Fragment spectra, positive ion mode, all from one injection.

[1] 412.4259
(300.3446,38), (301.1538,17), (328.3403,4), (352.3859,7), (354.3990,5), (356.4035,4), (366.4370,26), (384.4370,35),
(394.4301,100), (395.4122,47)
Ion formula probably C25H54N3O+. This scan alone may not settle the call. Much of the strong signal is not assigned to this ion. Retention time: 53.3 min.

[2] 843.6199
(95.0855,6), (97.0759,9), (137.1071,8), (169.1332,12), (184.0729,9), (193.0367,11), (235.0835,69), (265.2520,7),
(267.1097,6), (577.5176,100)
By mass alone: 137.1071 C8H13N2+, 97.0759 C5H9N2+, 95.0855 C7H11+. No formula scored well. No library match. Retention time: 53.4 min.

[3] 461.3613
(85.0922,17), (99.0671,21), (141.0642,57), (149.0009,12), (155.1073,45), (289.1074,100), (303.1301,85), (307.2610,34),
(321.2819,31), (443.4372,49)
The ion is C29H49O4+. This scan alone may not settle the call. Much of the strong signal is not assigned to this ion. Retention time: 53.4 min.

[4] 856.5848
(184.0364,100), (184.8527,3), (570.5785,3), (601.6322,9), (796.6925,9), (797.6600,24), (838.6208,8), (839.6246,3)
Tentatively the lipid PC 42:9 (C50H82NO8P, [M+H]+). Estimated probability 0.56. Retention time: 53.7 min.
Fragment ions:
m/z 184.0364 C4H11NO5P+

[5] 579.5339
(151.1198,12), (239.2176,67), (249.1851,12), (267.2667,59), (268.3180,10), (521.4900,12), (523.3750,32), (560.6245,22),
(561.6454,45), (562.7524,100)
The ion is C37H71O4+. This scan alone may not settle the call. Retention time: 53.8 min.

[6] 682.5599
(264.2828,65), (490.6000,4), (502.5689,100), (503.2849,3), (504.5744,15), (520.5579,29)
Reads as inorganic or metal-containing ion. Estimated probability 0.80. Retention time: 53.8 min.

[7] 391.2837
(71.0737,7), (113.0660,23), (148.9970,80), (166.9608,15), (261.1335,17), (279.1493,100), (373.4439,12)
The ion is C24H39O4+. This scan alone may not settle the call. Much of the strong signal is not assigned to this ion. Retention time: 53.9 min.

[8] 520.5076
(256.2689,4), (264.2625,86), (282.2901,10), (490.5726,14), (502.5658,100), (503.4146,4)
Ion formula probably C34H66NO2+. Much of the strong signal is not assigned to this ion. Retention time: 53.9 min.

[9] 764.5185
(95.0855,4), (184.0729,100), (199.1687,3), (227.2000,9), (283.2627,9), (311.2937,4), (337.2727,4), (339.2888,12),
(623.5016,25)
Ion formula probably C41H76NNaO8P+. Another ion of the same compound would help confirm this. Estimated probability 0.81. Retention time: 54.0 min.
Fragment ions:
m/z 227.2000 C14H27O2+
m/z 283.2627 C18H35O2+

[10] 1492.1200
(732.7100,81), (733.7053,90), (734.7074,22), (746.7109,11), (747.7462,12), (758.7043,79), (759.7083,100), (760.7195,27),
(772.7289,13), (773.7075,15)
Ion formula probably C82H161N2O16P2+. Another ion of the same compound would help confirm this. Much of the strong signal is not assigned to this ion. Retention time: 54.2 min.

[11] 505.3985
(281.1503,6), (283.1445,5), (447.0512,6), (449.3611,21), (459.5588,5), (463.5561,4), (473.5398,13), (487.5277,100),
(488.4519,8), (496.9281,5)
Ion formula probably C30H53N2O4+. This scan alone may not settle the call. Much of the strong signal is not assigned to this ion. Retention time: 54.3 min.

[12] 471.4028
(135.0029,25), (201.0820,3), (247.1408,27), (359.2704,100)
The ion is C28H55O5+. This scan alone may not settle the call. Much of the strong signal is not assigned to this ion. Retention time: 54.4 min.

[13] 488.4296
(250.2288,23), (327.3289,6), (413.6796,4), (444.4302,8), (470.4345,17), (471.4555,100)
Ion formula probably C28H58NO5+. Another ion of the same compound would help confirm this. Much of the strong signal is not assigned to this ion. Retention time: 54.5 min.

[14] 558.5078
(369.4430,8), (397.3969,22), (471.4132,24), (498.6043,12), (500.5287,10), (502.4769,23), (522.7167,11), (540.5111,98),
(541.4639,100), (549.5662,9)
Ion formula probably C33H68NO5+. This scan alone may not settle the call. Retention time: 54.7 min.

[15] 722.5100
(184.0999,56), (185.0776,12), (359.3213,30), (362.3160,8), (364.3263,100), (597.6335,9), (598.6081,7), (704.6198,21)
The ion is C41H73NO7P+. Class: Glycerophospholipids. This scan alone may not settle the call. Estimated probability 0.97. Retention time: 54.8 min.

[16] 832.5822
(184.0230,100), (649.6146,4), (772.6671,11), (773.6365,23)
Ion C48H83NO8P+, likely [M+H]+ of C48H82NO8P; structure open. This scan alone may not settle the call. Estimated probability 0.75. Retention time: 54.9 min.
Fragment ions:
m/z 184.0230 C7H6NO5+

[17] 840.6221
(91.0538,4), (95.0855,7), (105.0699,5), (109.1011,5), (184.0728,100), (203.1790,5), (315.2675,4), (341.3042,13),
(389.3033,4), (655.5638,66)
By mass alone: 109.1011 C8H13+, 95.0855 C7H11+. No formula scored well. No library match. Retention time: 55.0 min.

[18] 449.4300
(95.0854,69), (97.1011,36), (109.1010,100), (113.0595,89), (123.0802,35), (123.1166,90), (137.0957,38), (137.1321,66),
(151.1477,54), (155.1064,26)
By mass alone: 151.1477 C11H19+, 137.1321 C10H17+, 123.1166 C9H15+, 109.1010 C8H13+, 97.1011 C7H13+, 95.0854 C7H11+. No formula scored well. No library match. Retention time: 55.0 min.

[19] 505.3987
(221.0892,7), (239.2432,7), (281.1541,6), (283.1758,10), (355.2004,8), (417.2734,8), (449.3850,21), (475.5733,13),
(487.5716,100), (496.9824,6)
Reads as siloxane background ion. This scan alone may not settle the call. Estimated probability 0.93. Retention time: 55.3 min.

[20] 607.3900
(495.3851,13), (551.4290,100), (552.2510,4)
Ion formula probably C38H56O4P+. This scan alone may not settle the call. Much of the strong signal is not assigned to this ion. Retention time: 55.4 min.

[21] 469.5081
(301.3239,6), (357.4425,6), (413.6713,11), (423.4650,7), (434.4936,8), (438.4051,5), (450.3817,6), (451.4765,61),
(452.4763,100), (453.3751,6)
Ion formula probably C30H65N2O+. This scan alone may not settle the call. Retention time: 56.1 min.

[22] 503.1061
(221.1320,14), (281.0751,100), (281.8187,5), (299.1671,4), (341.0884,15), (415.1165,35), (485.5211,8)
Reads as siloxane background ion. This scan alone may not settle the call. Estimated probability 0.93. Retention time: 56.2 min.

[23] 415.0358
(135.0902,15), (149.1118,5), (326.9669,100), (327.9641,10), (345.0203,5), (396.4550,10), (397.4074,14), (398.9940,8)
Reads as inorganic or metal-containing ion. This scan alone may not settle the call. Estimated probability 0.78. Retention time: 56.3 min.

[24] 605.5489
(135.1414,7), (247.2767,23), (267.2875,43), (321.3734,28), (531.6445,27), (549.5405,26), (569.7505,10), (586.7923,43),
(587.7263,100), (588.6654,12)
The ion is C39H73O4+. This scan alone may not settle the call. Retention time: 56.3 min.

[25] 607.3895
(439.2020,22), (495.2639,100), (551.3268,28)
Ion C38H56O4P+, likely [M+H]+ of C38H55O4P; structure open. Class: Organic phosphoric acids and derivatives. Estimated probability 0.88. Retention time: 56.5 min.
Structure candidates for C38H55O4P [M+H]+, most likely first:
CC(C)(C)c1ccc(OP(=O)(Oc2ccc(C(C)(C)C)cc2C(C)(C)C)Oc2ccc(C(C)(C)C)cc2C(C)(C)C)cc1 (in silico) 16%
(2-tert-butylphenyl) bis(2,4-ditert-butylphenyl) phosphate, CC(C)(C)c1ccc(OP(=O)(Oc2ccccc2C(C)(C)C)Oc2ccc(C(C)(C)C)cc2C(C)(C)C)c(C(C)(C)C)c1 4%
none of these 80%
Fragment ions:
m/z 439.2020 C26H32O4P+
m/z 495.2639 C30H40O4P+
m/z 551.3268 C34H48O4P+

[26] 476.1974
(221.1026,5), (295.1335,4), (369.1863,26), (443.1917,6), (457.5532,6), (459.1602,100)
Reads as siloxane background ion. This scan alone may not settle the call. Estimated probability 0.93. Retention time: 56.5 min.

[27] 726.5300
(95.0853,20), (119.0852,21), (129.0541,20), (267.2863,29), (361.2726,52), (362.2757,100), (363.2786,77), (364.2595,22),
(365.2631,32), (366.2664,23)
By mass alone: 119.0852 C9H11+, 95.0853 C7H11+. No formula scored well. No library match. Retention time: 56.8 min.

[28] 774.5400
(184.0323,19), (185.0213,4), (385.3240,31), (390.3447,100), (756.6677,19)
The ion is C45H77NO7P+. This scan alone may not settle the call. Retention time: 57.0 min.

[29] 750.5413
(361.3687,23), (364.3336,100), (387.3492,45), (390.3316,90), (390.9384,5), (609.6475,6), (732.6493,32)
The ion is C43H77NO7P+. Class: Glycerophospholipids. This scan alone may not settle the call. Estimated probability 0.97. Retention time: 57.1 min.

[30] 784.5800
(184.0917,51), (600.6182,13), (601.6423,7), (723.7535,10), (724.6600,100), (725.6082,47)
The ion is C44H83NO8P+. This scan alone may not settle the call. Much of the strong signal is not assigned to this ion. Retention time: 57.1 min.

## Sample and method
Sample origin: Homo sapiens
Mass spectrometer: LTQ Orbitrap Velos
Treatment: mock infection (control)
Method: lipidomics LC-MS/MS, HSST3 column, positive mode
Time: 12 h
Material: primary lung fibroblasts
Dataset: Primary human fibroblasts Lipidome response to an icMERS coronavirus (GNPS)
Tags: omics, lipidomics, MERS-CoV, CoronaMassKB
